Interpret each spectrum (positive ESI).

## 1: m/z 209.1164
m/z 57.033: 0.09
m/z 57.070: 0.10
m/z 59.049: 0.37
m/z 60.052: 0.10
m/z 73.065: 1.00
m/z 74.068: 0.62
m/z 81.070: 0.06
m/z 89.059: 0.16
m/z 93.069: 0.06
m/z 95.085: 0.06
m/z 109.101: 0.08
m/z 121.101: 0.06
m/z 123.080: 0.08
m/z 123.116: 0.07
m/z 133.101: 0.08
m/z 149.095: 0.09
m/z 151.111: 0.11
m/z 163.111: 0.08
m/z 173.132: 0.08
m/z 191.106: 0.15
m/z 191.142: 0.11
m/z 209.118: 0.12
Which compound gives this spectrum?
Likely formula C12H16O3 ([M+H]+, ion C12H17O3+). Estimated probability 0.86. RT 29.6 min.
Peak assignments: m/z 57.033 C3H5O+; m/z 57.070 C4H9+; m/z 59.049 C3H7O+; m/z 73.065 C4H9O+; m/z 81.070 C6H9+; m/z 93.069 C7H9+; m/z 95.085 C7H11+; m/z 109.101 C8H13+; m/z 121.101 C9H13+; m/z 123.080 C8H11O+; m/z 123.116 C9H15+; m/z 133.101 C10H13+; m/z 149.095 C10H13O+; m/z 151.111 C10H15O+; m/z 163.111 C11H15O+; m/z 191.106 C12H15O2+; m/z 209.118 precursor

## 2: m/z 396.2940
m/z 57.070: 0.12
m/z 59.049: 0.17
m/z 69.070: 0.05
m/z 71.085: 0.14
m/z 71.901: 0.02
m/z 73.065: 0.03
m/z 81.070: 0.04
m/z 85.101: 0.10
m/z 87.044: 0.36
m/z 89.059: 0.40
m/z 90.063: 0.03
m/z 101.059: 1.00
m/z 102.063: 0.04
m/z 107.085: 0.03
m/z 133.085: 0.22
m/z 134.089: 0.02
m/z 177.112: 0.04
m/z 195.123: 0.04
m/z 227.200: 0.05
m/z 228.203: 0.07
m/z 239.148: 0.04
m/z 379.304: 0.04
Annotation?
Likely formula C19H38O7 ([M+NH4]+, ion C19H42NO7+). Estimated probability 0.83. RT 29.3 min.
Peak assignments: m/z 57.070 C4H9+; m/z 59.049 C3H7O+; m/z 69.070 C5H9+; m/z 71.085 C5H11+; m/z 85.101 C6H13+; m/z 87.044 C4H7O2+; m/z 89.059 C4H9O2+; m/z 101.059 C5H9O2+; m/z 133.085 C6H13O3+; m/z 195.123 C8H19O5+

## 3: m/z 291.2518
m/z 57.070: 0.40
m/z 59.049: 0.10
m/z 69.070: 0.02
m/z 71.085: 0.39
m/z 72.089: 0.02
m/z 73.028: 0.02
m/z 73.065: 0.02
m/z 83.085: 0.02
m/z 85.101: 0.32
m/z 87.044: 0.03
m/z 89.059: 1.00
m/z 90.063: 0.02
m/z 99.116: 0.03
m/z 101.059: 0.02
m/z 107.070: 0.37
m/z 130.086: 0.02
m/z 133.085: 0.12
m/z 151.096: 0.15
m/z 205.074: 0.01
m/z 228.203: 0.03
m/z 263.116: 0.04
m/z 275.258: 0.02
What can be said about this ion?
Likely 2-[2-(2-decoxyethoxy)ethoxy]ethanol, CCCCCCCCCCOCCOCCOCCO or a close isomer (C16H34O4, [M+H]+). Estimated probability 0.71. RT 29.6 min.
Ranked candidates for C16H34O4 [M+H]+: 2-[2-(2-decoxyethoxy)ethoxy]ethanol, CCCCCCCCCCOCCOCCOCCO 0.71; not listed 0.29
Peak assignments: m/z 57.070 C4H9+; m/z 59.049 C3H7O+; m/z 71.085 C5H11+; m/z 85.101 C6H13+; m/z 107.070 C4H11O3+; m/z 151.096 C6H15O4+

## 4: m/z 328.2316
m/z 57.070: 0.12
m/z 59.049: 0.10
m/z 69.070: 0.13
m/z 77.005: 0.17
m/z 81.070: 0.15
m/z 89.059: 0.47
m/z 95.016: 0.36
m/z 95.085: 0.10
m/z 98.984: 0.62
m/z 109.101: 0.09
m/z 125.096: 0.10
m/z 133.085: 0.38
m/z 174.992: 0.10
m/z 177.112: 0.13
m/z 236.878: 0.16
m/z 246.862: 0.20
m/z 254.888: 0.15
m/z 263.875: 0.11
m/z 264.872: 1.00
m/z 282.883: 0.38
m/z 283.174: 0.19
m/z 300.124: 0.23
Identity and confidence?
Ion formula probably C14H34NO7+. Some main peaks are unassigned, so the spectrum may be mixed. RT 29.3 min.

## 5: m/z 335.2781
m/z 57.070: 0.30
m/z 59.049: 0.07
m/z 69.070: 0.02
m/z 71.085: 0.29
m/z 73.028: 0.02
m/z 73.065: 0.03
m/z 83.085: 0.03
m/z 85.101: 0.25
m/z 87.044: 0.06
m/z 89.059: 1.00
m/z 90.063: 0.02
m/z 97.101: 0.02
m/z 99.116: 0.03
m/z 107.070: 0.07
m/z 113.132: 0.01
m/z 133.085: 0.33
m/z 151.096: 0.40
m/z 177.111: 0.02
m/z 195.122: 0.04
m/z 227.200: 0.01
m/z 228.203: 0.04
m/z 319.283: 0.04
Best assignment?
[M+H]+ of C18H38O5; a weak lead is 2-[2-[2-(2-decoxyethoxy)ethoxy]ethoxy]ethanol, CCCCCCCCCCOCCOCCOCCOCCO or something close to it. Estimated probability 0.69. RT 29.4 min.
Ranked candidates for C18H38O5 [M+H]+: 2-[2-[2-(2-decoxyethoxy)ethoxy]ethoxy]ethanol, CCCCCCCCCCOCCOCCOCCOCCO 0.69; not listed 0.31
Peak assignments: m/z 57.070 C4H9+; m/z 59.049 C3H7O+; m/z 71.085 C5H11+; m/z 85.101 C6H13+; m/z 87.044 C4H7O2+; m/z 107.070 C4H11O3+; m/z 151.096 C6H15O4+; m/z 195.122 C8H19O5+

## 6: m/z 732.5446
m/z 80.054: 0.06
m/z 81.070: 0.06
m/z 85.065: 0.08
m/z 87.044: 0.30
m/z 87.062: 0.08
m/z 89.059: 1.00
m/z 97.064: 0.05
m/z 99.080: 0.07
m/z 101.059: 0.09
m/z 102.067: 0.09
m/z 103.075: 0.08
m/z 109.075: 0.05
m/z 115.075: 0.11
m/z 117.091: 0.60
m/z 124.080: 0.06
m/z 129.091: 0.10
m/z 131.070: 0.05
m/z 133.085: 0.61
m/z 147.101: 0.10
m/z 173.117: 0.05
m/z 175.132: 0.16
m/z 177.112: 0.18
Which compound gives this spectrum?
Likely formula C36H74O13 ([M+NH4]+, ion C36H78NO13+). Likely class: Organooxygen compounds. Estimated probability 0.82. RT 29.6 min.
Peak assignments: m/z 81.070 C6H9+; m/z 85.065 C5H9O+; m/z 87.044 C4H7O2+; m/z 89.059 C4H9O2+; m/z 97.064 C6H9O+; m/z 99.080 C6H11O+; m/z 101.059 C5H9O2+; m/z 103.075 C5H11O2+; m/z 115.075 C6H11O2+; m/z 117.091 C6H13O2+; m/z 129.091 C7H13O2+; m/z 131.070 C6H11O3+; m/z 133.085 C6H13O3+; m/z 147.101 C7H15O3+; m/z 173.117 C9H17O3+; m/z 175.132 C9H19O3+; m/z 177.112 C8H17O4+

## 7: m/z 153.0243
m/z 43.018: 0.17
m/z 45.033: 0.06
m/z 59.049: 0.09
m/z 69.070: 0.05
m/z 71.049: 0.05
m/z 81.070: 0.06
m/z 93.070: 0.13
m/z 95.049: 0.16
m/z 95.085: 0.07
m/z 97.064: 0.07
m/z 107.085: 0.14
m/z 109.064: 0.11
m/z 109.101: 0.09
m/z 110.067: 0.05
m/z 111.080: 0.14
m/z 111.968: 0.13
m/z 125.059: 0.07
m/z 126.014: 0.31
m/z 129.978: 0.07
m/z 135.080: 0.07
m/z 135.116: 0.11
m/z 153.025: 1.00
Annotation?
Neutral losses: HCN to 126.014. RT 29.6 min.

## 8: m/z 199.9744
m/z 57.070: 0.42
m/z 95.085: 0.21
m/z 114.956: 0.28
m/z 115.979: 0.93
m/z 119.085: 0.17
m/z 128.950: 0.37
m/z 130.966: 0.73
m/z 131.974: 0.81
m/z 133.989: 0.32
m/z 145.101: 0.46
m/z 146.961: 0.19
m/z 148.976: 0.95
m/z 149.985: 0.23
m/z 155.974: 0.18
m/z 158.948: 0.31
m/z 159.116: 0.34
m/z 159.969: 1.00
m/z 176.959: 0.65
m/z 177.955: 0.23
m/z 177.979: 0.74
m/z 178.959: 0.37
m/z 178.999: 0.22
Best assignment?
Reads as inorganic or metal-containing ion. Estimated probability 0.80. RT 29.6 min.

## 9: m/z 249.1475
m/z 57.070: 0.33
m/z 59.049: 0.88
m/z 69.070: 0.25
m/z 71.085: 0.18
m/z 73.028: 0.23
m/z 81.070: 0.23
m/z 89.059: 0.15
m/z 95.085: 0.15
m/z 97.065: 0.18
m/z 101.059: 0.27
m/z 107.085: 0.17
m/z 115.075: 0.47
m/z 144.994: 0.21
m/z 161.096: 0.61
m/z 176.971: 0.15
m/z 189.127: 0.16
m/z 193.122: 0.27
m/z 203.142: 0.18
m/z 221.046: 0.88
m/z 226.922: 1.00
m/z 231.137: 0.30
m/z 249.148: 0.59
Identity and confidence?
Likely formula C15H20O3 ([M+H]+, ion C15H21O3+). Estimated probability 0.90. RT 29.6 min.
Peak assignments: m/z 57.070 C4H9+; m/z 59.049 C3H7O+; m/z 69.070 C5H9+; m/z 71.085 C5H11+; m/z 73.028 C3H5O2+; m/z 81.070 C6H9+; m/z 95.085 C7H11+; m/z 97.065 C6H9O+; m/z 101.059 C5H9O2+; m/z 107.085 C8H11+; m/z 115.075 C6H11O2+; m/z 161.096 C11H13O+; m/z 189.127 C13H17O+; m/z 193.122 C12H17O2+; m/z 203.142 C14H19O+; m/z 231.137 C15H19O2+; m/z 249.148 precursor

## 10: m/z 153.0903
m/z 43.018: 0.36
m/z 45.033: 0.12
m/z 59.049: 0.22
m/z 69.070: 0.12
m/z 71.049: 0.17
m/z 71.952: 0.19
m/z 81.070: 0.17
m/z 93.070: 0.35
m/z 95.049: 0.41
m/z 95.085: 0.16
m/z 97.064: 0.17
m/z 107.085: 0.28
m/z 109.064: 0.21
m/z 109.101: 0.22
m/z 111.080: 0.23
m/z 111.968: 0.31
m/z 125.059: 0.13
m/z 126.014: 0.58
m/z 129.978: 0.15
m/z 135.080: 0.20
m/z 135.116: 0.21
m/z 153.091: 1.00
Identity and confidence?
Likely formula C9H12O2 ([M+H]+, ion C9H13O2+). Estimated probability 0.94. RT 29.3 min.
Peak assignments: m/z 43.018 C2H3O+; m/z 45.033 C2H5O+; m/z 59.049 C3H7O+; m/z 69.070 C5H9+; m/z 71.049 C4H7O+; m/z 81.070 C6H9+; m/z 93.070 C7H9+; m/z 95.049 C6H7O+; m/z 95.085 C7H11+; m/z 97.064 C6H9O+; m/z 107.085 C8H11+; m/z 109.064 C7H9O+; m/z 109.101 C8H13+; m/z 111.080 C7H11O+; m/z 125.059 C7H9O2+; m/z 135.080 C9H11O+; m/z 153.091 precursor

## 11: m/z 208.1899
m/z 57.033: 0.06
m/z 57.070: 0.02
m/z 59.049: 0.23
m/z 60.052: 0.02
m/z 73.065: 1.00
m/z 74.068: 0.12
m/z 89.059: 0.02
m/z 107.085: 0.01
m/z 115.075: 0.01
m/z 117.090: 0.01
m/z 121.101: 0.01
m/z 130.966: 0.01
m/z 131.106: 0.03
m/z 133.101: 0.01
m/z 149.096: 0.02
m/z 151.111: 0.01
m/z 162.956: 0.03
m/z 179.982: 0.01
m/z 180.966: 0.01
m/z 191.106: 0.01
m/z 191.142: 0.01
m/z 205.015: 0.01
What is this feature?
Likely formula C10H22O3 ([M+NH4]+, ion C10H26NO3+). Estimated probability 0.89. RT 29.4 min.
Peak assignments: m/z 57.033 C3H5O+; m/z 59.049 C3H7O+; m/z 73.065 C4H9O+

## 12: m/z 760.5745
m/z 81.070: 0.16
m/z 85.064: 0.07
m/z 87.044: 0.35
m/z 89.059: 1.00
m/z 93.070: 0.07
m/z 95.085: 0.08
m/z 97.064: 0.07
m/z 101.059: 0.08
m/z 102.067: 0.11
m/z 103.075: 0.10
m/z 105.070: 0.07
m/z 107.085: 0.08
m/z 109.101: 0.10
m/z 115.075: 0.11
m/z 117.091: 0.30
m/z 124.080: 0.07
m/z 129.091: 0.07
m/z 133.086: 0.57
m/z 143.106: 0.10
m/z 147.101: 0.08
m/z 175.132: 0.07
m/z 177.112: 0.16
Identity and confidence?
Likely formula C38H78O13 ([M+NH4]+, ion C38H82NO13+). Estimated probability 0.75. RT 29.6 min.
Peak assignments: m/z 81.070 C6H9+; m/z 85.064 C5H9O+; m/z 87.044 C4H7O2+; m/z 89.059 C4H9O2+; m/z 93.070 C7H9+; m/z 95.085 C7H11+; m/z 97.064 C6H9O+; m/z 101.059 C5H9O2+; m/z 103.075 C5H11O2+; m/z 105.070 C8H9+; m/z 107.085 C8H11+; m/z 109.101 C8H13+; m/z 115.075 C6H11O2+; m/z 117.091 C6H13O2+; m/z 129.091 C7H13O2+; m/z 133.086 C6H13O3+; m/z 143.106 C8H15O2+; m/z 147.101 C7H15O3+; m/z 175.132 C9H19O3+; m/z 177.112 C8H17O4+

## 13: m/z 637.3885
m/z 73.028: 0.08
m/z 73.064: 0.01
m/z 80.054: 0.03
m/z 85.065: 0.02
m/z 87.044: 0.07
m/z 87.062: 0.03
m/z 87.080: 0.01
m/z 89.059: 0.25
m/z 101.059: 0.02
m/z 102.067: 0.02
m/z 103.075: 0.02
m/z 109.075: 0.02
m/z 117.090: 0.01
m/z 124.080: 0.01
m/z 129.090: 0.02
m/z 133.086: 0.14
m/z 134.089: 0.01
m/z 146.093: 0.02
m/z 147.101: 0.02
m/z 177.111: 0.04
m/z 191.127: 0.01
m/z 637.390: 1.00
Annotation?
Low-mass fragments fit 147.101 C7H15O3+, 133.086 C6H13O3+, 129.090 C7H13O2+, 103.075 C5H11O2+, 101.059 C5H9O2+, 89.059 C4H9O2+, 87.044 C4H7O2+, 85.065 C5H9O+, 73.064 C4H9O+, 73.028 C3H5O2+. Formula candidates: C30H57N2O12+ (84% of fragment height). RT 29.4 min.

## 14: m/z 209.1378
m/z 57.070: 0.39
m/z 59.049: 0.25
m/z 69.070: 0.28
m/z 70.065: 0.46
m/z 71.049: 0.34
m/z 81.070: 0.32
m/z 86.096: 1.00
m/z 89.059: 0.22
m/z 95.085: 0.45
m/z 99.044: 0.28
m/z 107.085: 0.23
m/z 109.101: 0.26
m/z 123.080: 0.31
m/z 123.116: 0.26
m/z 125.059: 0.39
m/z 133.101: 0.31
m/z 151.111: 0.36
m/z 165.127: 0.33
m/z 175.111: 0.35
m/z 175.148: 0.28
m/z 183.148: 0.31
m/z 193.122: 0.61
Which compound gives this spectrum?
Low-mass fragments fit 89.059 C4H9O2+, 86.096 C5H12N+, 70.065 C4H8N+, 59.049 C3H7O+, 57.070 C4H9+. RT 29.3 min.

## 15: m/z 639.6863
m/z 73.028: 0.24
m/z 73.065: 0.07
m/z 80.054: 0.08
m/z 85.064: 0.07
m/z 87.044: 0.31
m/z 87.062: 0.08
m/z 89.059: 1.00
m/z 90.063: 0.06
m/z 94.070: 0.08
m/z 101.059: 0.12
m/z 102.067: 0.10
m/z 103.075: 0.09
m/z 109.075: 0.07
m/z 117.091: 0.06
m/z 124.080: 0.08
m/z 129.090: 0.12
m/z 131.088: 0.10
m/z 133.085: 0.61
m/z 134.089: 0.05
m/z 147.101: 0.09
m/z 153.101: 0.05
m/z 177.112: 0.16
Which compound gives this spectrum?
Low-mass fragments fit 153.101 C8H13N2O+, 147.101 C7H15O3+, 133.085 C6H13O3+, 129.090 C7H13O2+, 117.091 C6H13O2+, 103.075 C5H11O2+, 101.059 C5H9O2+, 89.059 C4H9O2+, 87.044 C4H7O2+, 85.064 C5H9O+, 73.065 C4H9O+, 73.028 C3H5O2+. RT 29.4 min.

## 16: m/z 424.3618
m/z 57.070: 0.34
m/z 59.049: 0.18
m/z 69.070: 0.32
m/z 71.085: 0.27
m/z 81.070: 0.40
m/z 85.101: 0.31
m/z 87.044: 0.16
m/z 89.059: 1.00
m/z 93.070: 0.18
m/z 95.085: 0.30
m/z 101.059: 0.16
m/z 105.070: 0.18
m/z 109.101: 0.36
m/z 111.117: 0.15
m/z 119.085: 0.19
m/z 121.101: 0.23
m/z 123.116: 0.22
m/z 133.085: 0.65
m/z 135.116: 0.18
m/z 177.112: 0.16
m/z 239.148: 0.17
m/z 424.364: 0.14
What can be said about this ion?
Likely Laureth-5, CCCCCCCCCCCCOCCOCCOCCOCCOCCO or a close isomer (C22H46O6, [M+NH4]+). Estimated probability 0.72. RT 29.6 min.
Ranked candidates for C22H46O6 [M+NH4]+: Laureth-5, CCCCCCCCCCCCOCCOCCOCCOCCOCCO 0.09; CCCCCCCCCCC(C)OCCOCCOCCOCCOCCO 0.08; CCCCCCCCCC(CC)OCCOCCOCCOCCOCCO 0.05; not listed 0.78
Peak assignments: m/z 57.070 C4H9+; m/z 59.049 C3H7O+; m/z 69.070 C5H9+; m/z 71.085 C5H11+; m/z 81.070 C6H9+; m/z 85.101 C6H13+; m/z 87.044 C4H7O2+; m/z 93.070 C7H9+; m/z 95.085 C7H11+; m/z 101.059 C5H9O2+; m/z 105.070 C8H9+; m/z 109.101 C8H13+; m/z 111.117 C8H15+; m/z 119.085 C9H11+; m/z 121.101 C9H13+; m/z 123.116 C9H15+; m/z 135.116 C10H15+; m/z 239.148 C10H23O6+; m/z 424.364 precursor

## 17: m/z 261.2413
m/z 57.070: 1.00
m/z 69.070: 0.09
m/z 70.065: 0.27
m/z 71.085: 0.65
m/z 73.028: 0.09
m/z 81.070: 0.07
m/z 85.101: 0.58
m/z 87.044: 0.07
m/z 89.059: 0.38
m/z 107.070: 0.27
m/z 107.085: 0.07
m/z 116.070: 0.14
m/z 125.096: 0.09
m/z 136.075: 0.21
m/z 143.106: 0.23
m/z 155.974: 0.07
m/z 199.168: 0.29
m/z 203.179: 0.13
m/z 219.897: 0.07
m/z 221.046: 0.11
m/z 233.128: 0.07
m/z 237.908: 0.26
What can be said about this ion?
Low-mass fragments fit 107.070 C4H11O3+, 89.059 C4H9O2+, 85.101 C6H13+, 71.085 C5H11+, 57.070 C4H9+. RT 29.5 min.

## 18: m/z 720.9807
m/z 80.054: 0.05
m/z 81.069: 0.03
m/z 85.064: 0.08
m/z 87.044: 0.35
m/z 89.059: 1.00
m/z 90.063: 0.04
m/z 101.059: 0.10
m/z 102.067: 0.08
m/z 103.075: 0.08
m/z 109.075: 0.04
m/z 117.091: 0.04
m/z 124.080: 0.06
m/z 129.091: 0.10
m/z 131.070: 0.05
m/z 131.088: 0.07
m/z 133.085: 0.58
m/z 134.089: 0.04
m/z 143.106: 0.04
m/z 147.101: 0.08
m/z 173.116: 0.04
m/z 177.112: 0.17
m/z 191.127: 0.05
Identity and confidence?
Low-mass fragments fit 147.101 C7H15O3+, 133.085 C6H13O3+, 131.070 C6H11O3+, 129.091 C7H13O2+, 103.075 C5H11O2+, 101.059 C5H9O2+, 89.059 C4H9O2+, 87.044 C4H7O2+, 85.064 C5H9O+. RT 29.5 min.

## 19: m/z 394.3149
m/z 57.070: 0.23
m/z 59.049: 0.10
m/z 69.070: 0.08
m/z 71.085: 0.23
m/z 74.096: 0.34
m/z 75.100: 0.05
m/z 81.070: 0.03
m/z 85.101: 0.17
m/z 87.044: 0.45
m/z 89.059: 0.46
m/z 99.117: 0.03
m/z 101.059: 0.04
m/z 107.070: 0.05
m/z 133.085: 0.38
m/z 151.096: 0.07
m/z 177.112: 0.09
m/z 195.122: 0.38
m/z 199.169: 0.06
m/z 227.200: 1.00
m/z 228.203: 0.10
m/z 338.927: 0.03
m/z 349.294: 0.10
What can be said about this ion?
Ion formula probably C20H44NO6+. Estimated probability 0.84. RT 29.4 min.
Peak assignments: m/z 57.070 C4H9+; m/z 59.049 C3H7O+; m/z 69.070 C5H9+; m/z 71.085 C5H11+; m/z 85.101 C6H13+; m/z 87.044 C4H7O2+; m/z 89.059 C4H9O2+; m/z 107.070 C4H11O3+; m/z 133.085 C6H13O3+; m/z 151.096 C6H15O4+; m/z 177.112 C8H17O4+; m/z 195.122 C8H19O5+; m/z 199.169 C12H23O2+; m/z 349.294 C19H41O5+

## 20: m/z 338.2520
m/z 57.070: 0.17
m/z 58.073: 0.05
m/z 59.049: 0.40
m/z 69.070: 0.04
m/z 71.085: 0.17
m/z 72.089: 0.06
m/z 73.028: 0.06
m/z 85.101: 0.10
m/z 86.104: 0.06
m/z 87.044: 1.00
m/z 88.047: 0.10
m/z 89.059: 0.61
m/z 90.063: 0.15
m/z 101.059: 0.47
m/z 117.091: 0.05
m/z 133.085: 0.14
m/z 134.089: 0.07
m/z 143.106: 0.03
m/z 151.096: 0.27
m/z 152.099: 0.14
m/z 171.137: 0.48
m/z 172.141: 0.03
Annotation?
Likely formula C16H32O6 ([M+NH4]+, ion C16H36NO6+). Estimated probability 0.90. RT 29.6 min.
Peak assignments: m/z 57.070 C4H9+; m/z 59.049 C3H7O+; m/z 71.085 C5H11+; m/z 73.028 C3H5O2+; m/z 85.101 C6H13+; m/z 87.044 C4H7O2+; m/z 89.059 C4H9O2+; m/z 101.059 C5H9O2+; m/z 117.091 C6H13O2+; m/z 133.085 C6H13O3+; m/z 151.096 C6H15O4+; m/z 171.137 C10H19O2+

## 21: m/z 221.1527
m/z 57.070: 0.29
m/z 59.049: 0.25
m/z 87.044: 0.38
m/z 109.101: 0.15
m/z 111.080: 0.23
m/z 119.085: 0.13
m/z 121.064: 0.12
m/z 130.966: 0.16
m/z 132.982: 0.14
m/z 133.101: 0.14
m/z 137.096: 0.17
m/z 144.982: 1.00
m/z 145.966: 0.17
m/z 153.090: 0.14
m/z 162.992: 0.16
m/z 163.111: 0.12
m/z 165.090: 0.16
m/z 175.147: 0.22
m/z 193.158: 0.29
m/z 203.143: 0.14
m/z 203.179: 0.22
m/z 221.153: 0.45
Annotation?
Likely formula C14H20O2 ([M+H]+, ion C14H21O2+). Estimated probability 0.90. RT 29.5 min.
Peak assignments: m/z 57.070 C4H9+; m/z 59.049 C3H7O+; m/z 87.044 C4H7O2+; m/z 109.101 C8H13+; m/z 111.080 C7H11O+; m/z 119.085 C9H11+; m/z 121.064 C8H9O+; m/z 133.101 C10H13+; m/z 137.096 C9H13O+; m/z 153.090 C9H13O2+; m/z 163.111 C11H15O+; m/z 165.090 C10H13O2+; m/z 175.147 C13H19+; m/z 193.158 C13H21O+; m/z 203.143 C14H19O+; m/z 221.153 precursor

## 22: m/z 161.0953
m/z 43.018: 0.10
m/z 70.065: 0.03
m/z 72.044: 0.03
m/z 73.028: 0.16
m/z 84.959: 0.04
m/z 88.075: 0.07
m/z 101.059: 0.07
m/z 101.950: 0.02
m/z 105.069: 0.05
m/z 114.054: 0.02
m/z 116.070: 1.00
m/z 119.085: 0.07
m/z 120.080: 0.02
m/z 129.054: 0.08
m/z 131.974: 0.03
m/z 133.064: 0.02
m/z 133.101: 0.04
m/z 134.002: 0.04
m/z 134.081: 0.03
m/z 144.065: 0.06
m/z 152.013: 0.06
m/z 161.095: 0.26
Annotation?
Composition C11H13O+; not identified further. This ion alone may not settle the call. Some main peaks are unassigned, so the spectrum may be mixed. RT 29.4 min.

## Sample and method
Source: Archangium primigenium
MS platform: Orbitrap Fusion
Method: Orbitrap Fusion
Project: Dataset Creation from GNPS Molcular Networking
